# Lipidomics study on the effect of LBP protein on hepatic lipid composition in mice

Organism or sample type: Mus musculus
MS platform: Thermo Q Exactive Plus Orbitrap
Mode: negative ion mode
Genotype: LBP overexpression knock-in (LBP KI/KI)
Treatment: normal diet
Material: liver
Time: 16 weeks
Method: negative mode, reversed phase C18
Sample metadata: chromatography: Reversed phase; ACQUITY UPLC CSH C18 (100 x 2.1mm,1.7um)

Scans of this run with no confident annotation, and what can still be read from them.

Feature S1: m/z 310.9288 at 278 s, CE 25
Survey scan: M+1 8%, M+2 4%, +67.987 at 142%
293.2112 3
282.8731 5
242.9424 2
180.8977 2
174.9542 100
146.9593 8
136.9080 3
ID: Likely inorganic or metal-containing ion.

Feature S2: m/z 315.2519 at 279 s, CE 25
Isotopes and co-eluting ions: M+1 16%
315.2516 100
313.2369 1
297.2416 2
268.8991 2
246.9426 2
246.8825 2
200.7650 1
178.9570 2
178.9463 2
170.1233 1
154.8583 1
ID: Composition C18H35O4-; not identified further. This scan alone may not settle the call.

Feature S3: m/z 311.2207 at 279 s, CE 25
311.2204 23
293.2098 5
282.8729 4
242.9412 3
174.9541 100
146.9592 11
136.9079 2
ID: Ion formula probably C18H31O4-. This spectrum alone may not be enough to confirm it. Much of the strong signal is not assigned to this ion. The spectrum may be mixed.

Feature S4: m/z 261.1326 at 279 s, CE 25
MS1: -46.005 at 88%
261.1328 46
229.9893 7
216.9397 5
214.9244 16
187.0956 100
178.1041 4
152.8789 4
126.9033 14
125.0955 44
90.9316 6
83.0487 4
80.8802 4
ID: Ion formula probably C12H21O6-. This scan alone may not settle the call.
Peak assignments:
  m/z 261.1328 C12H21O6- (precursor)
  m/z 187.0956 C9H15O4- (loss of C3H6O2)
  m/z 125.0955 C8H13O-

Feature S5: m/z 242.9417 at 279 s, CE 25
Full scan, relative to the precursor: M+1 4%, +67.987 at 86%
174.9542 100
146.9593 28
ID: Likely inorganic or metal-containing ion. This scan alone may not settle the call.

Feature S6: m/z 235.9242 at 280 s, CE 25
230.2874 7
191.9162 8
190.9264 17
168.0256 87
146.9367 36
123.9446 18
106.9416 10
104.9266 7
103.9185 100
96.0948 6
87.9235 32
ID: Likely inorganic or metal-containing ion.

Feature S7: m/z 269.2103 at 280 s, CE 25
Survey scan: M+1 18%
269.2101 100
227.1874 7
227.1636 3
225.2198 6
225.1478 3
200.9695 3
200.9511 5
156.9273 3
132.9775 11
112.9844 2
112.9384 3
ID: Ion formula probably C16H29O3-. This scan alone may not settle the call.

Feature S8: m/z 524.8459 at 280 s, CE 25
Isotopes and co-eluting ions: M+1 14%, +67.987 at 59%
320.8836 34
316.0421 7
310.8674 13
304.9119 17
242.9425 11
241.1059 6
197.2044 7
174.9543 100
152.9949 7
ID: Likely inorganic or metal-containing ion.
